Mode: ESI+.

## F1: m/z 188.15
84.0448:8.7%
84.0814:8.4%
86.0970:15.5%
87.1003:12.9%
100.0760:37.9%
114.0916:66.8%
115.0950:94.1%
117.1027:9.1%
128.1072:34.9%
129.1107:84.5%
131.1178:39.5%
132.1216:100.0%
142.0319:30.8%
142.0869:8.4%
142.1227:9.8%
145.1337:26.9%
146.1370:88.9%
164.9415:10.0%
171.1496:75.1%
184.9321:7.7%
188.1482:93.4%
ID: By mass alone: 117.1027 C5H13N2O+. RT = 86 s

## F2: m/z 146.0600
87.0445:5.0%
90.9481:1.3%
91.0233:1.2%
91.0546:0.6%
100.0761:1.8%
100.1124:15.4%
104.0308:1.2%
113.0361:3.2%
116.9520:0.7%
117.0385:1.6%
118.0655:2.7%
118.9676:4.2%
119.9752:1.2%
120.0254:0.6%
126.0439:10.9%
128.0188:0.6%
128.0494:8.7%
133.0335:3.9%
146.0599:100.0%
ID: By mass alone: 128.0494 C9H6N+, 118.0655 C8H8N+. RT = 88 s

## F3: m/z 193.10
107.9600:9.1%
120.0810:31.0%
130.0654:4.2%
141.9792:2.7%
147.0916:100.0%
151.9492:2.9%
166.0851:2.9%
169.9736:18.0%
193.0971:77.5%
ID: Unknown. RT = 92 s

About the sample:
Source: Homo sapiens
MS platform: Q Exactive
Sample metadata: method: Q Exactive; material: feces
Title: AMG SeedGrant
Accession: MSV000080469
